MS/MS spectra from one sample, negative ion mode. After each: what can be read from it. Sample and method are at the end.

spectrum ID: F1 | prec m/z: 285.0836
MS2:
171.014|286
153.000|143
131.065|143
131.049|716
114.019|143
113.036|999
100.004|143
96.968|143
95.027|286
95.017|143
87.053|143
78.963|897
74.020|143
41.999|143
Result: Best ion formula, uncertain: C9H17O10-. Another ion of the same compound would help confirm this. Some main peaks are unassigned, so the spectrum may be mixed. It comes off at 6.3 min.

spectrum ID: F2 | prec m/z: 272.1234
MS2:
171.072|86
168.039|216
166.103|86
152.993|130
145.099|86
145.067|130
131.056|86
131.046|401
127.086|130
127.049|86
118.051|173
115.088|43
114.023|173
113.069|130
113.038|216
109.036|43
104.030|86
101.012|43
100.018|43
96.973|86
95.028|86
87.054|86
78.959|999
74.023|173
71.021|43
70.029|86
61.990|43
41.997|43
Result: Small ions: 118.051 C4H8NO3-, 74.023 C2H4NO2-, 70.029 C3H4NO-. The spectrum may be mixed. It comes off at 6.3 min.

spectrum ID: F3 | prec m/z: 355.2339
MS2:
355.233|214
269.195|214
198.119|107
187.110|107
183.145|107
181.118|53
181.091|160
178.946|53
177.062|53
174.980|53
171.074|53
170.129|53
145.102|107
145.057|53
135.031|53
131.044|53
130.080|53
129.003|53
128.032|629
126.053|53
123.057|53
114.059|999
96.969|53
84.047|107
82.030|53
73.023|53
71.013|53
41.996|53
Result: Small ions: 145.102 C11H13-, 84.047 C4H6NO-, 82.030 C4H4NO-, 71.013 C3H3O2-. It comes off at 6.3 min.

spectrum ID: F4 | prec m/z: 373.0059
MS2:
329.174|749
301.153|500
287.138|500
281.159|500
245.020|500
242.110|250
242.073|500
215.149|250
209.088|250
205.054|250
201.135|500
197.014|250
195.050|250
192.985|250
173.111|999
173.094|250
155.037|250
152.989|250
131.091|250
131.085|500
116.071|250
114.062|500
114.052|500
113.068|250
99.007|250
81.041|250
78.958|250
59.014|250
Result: Small ions: 116.071 C5H10NO2-, 59.014 C2H3O2-. It comes off at 6.3 min.

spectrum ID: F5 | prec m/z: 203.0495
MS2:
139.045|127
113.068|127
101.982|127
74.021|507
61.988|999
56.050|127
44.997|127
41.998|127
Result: The ion is C7H11N2O3S-. A better scan would help confirm this. (p = 0.98). It comes off at 6.3 min.
Fragment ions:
m/z 41.998 CNO-
m/z 56.050 C3H6N-

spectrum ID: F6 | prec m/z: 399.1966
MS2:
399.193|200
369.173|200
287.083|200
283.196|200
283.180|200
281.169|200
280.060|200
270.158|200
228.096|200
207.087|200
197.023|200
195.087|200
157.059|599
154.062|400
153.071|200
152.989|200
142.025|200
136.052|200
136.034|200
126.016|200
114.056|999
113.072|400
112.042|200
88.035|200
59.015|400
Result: Small ions: 114.056 C5H8NO2-, 113.072 C5H9N2O-, 59.015 C2H3O2-. It comes off at 6.3 min.

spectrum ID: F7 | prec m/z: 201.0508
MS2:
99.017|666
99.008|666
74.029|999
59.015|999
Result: Best ion formula, uncertain: C7H9N2O5-. Another ion of the same compound would help confirm this. (p = 0.72). It comes off at 6.3 min.
Fragment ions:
m/z 59.015 C2H3O2-
m/z 99.008 C4H3O3-

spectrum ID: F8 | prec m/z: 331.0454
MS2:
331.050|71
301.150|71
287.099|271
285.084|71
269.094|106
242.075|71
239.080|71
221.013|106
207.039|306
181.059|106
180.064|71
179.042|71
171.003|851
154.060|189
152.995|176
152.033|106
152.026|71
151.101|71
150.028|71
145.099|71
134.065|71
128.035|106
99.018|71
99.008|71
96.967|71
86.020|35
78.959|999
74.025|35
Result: [M-H]- of C10H13N4O7P; best candidate, uncertain: 2'-Deoxyinosine-5'-monophosphate, O=c1nc[nH]c2c1ncn2C1CC(O)C(COP(=O)(O)O)O1. It comes off at 6.3 min.

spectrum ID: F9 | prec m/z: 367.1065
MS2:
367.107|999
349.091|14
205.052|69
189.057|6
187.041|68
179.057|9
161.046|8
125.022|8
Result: Neutral losses: C6H10O5 to 205.052, C6H12O6 to 187.041. Candidate ion formulas, none certain: C17H19O9- 0.16. It comes off at 6.3 min.

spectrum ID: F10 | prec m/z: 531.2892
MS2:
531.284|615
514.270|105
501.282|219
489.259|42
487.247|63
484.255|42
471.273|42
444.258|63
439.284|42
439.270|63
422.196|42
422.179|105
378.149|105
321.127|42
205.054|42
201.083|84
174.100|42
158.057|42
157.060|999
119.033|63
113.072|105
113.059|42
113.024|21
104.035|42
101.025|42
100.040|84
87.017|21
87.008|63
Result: Small ions: 113.072 C5H9N2O-, 100.040 C4H6NO2-, 87.008 C3H3O3-. It comes off at 6.3 min.

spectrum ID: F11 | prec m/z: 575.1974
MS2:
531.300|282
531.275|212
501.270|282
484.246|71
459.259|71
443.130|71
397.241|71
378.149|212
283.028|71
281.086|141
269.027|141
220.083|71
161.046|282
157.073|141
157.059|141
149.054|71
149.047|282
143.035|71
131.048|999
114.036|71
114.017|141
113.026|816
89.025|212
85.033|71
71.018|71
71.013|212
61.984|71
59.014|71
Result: Small ions: 71.013 C3H3O2-, 59.014 C2H3O2-. It comes off at 6.3 min.

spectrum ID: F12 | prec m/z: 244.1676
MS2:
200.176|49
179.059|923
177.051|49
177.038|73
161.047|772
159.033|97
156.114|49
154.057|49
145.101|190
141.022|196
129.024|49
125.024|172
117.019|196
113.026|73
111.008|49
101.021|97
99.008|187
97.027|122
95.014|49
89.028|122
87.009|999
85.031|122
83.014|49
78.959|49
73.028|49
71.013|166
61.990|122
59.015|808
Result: Small ions: 87.009 C3H3O3-, 71.013 C3H3O2-, 59.015 C2H3O2-. It comes off at 6.3 min.

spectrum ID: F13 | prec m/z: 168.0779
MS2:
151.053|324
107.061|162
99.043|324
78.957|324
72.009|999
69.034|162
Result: [M-H]- of C7H11N3O2; best candidate, uncertain: 1-Methyl-L-histidine, Cn1cnc(CC(N)C(=O)O)c1. Class: Carboxylic acids and derivatives. (p = 0.51). It comes off at 6.4 min.
Ranked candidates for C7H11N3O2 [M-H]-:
1-Methyl-L-histidine, Cn1cnc(CC(N)C(=O)O)c1 51%
3-methylhistidine, Cn1cncc1CC(N)C(=O)O 41%
none of these 8%
Fragment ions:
m/z 69.034 C4H5O- (C3H5N3O lost)
m/z 72.009 C2H2NO2- (C5H8N2 lost)
m/z 107.061 C6H7N2- (CH3NO2 lost)
m/z 151.053 C7H7N2O2- (NH3 lost)

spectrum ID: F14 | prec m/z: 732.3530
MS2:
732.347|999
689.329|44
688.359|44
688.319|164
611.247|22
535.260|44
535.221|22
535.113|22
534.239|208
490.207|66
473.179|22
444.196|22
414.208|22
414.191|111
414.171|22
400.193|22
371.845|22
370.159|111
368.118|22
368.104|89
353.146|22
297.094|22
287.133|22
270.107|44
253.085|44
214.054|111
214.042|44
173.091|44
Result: Neutral losses: CO2 to 688.359. It comes off at 6.4 min.

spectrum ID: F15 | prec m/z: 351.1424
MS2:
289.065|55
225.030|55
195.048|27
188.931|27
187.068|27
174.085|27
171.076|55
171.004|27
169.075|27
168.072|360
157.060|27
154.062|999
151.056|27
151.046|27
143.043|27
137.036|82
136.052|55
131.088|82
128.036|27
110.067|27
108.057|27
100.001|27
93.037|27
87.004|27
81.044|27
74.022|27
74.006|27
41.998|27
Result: Best ion formula, uncertain: C14H19N6O5-. Class: Carboxylic acids and derivatives. (p = 0.57). It comes off at 6.4 min.
Ranked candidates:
His-his, NC(Cc1c[nH]cn1)C(=O)NC(Cc1c[nH]cn1)C(=O)O as [M+CH3COO]- 13%
CC=C(NC(=O)C(N)CC(N)=O)C(=O)NC(Cc1cnc[nH]1)C(=O)O as [M-H]- (in silico) 5%
CC=C(N)C(=O)NC(CC(N)=O)C(=O)NC(Cc1cnc[nH]1)C(=O)O as [M-H]- (in silico) 3%
none of these 79%
Fragment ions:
m/z 136.052 C6H6N3O-
m/z 137.036 C6H5N2O2-
m/z 154.062 C6H8N3O2-

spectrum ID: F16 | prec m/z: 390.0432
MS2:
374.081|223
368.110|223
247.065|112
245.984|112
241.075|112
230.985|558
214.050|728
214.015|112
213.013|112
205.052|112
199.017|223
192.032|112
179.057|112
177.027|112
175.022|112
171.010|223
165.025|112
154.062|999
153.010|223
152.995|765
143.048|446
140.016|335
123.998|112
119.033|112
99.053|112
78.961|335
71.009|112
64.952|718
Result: Candidate ion formulas, none certain: C13H16N3O7S2- 0.50. If right, neutral C13H17N3O7S2, [M-H]-. If C13H16N3O7S2-: assigned ions: 247.065 C10H15O5S-, 199.017 C7H7N2O3S-, 192.032 C6H10NO4S-, 175.022 C10H7OS-, 154.062 C6H8N3O2-, 64.952 HS2-. It comes off at 6.4 min.

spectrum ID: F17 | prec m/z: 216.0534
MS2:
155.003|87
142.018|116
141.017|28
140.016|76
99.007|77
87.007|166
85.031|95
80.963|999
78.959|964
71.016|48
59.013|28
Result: Candidate ion formulas, none certain: C8H11ClN3O2- 0.08. It comes off at 6.4 min.

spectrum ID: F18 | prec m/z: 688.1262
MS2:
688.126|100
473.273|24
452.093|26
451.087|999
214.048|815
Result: Candidate ion formulas, none certain: C22H31N3O20P- 0.18. It comes off at 6.4 min.

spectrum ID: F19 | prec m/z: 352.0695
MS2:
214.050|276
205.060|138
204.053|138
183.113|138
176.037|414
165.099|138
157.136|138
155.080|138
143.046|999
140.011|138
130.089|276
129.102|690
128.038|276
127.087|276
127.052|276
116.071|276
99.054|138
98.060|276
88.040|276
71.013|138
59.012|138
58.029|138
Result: Neutral losses: C6H8O6 to 176.037. Small ions: 116.071 C5H10NO2-, 88.040 C3H6NO2-, 71.013 C3H3O2-, 58.029 C2H4NO-. The spectrum may be mixed. It comes off at 6.4 min.

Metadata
Organism or sample type: Homo sapiens
Instrument: ABI Sciex 6600 TripleTOF
Sample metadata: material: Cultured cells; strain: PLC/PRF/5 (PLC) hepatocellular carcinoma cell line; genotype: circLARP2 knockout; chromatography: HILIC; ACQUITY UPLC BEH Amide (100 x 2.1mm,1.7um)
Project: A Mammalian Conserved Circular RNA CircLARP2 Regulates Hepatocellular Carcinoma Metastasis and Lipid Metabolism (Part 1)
